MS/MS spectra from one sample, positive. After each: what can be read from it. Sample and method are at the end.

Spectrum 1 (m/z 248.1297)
188.0720:100.0 C11H10NO2+; 216.1033:38.1 C13H14NO2+; 248.1300:10.0 C14H18NO3+ (precursor); 189.0761:9.3; 160.0766:6.5 C10H10NO+; 217.1064:5.5; 206.0831:4.4
Annotation: Ion C14H18NO3+, likely [M+H]+ of C14H17NO3; structure open. Estimated probability 0.88. Observed at 6.4 min.

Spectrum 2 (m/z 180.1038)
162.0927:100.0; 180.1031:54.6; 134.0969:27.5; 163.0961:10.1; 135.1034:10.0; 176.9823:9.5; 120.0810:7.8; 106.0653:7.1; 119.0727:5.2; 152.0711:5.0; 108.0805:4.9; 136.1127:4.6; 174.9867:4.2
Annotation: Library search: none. No formula scored well. Losses from the precursor: H2O to 162.0927. Observed at 3.0 min.

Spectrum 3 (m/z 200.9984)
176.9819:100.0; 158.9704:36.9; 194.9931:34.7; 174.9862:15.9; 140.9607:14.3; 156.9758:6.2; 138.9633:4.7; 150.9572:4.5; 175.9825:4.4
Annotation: Reads as inorganic or metal-containing ion. Estimated probability 0.80. Observed at 0.6 min.

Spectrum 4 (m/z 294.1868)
205.1021:100.0 C16H13+; 216.0941:58.7 C17H12+•; 193.1027:55.3 C15H13+; 203.0874:33.7; 231.1194:30.7; 191.0867:30.0 C15H11+; 215.0857:27.1; 115.0545:25.7 C9H7+; 58.0656:21.8 C3H8N+; 204.0968:20.8; 178.0807:18.9; 249.1298:16.6; 260.9225:14.7; 105.0706:14.3 C8H9+; 294.1881:14.0 C20H24NO+ (precursor); 206.1068:12.6; 229.1037:11.9; 269.9225:10.5; 250.9404:10.0; 153.0692:8.9 C12H9+; 91.0548:8.5 C7H7+; 117.0685:8.5; 194.1060:8.2; 143.0887:8.1; 190.0797:8.0; 232.1212:7.7; 202.0808:7.5; 192.0945:7.4; 262.9218:7.4; 129.0724:7.3; 158.9296:7.3; 179.0861:6.9; 176.9398:6.1; 261.9302:5.7; 72.0812:5.5 C4H10N+; 217.0993:5.4
Annotation: Ion C20H24NO+, likely [M+H]+ of C20H23NO; structure open. Class: Dibenzocycloheptenes. Estimated probability 0.85. Observed at 4.4 min.
Structure candidates for C20H23NO [M+H]+, most likely first: E-10-Hydroxyamitriptyline, CN(C)CCC=C1c2ccccc2CC(O)c2ccccc21 (22%) | CN(C)CCC1OC12c1ccccc1CCc1ccccc12 (in silico) (7%) | CN(C)CC1CC2c3ccccc3Cc3ccccc3C2O1 (5%) | CN(C)CC(O)C=C1c2ccccc2CCc2ccccc21 (4%) | CN(C)CCC1(C=O)c2ccccc2CCc2ccccc21 (4%) | something else (58%)

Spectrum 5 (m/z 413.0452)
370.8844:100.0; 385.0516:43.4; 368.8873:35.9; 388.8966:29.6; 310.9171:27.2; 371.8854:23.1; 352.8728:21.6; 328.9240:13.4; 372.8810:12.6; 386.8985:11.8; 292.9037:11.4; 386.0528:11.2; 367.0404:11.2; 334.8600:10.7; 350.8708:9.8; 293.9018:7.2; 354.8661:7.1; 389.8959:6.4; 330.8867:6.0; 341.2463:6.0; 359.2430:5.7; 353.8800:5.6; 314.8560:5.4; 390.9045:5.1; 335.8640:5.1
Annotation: Reads as inorganic or metal-containing ion. Estimated probability 0.80. Observed at 3.9 min.

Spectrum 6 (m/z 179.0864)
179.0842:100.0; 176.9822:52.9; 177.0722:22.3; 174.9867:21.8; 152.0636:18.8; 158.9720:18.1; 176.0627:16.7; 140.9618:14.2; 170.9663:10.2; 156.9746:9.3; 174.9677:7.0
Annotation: Tentative composition C14H11+. This spectrum alone may not be enough to confirm it. Observed at 4.6 min.

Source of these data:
Mass spectrometer: impact
Preparation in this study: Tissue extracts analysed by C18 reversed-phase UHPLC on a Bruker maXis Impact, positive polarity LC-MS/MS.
This injection: run type: standard; method: C18 RP-UHPLC positive maXis Impact; material: standard mix
MassIVE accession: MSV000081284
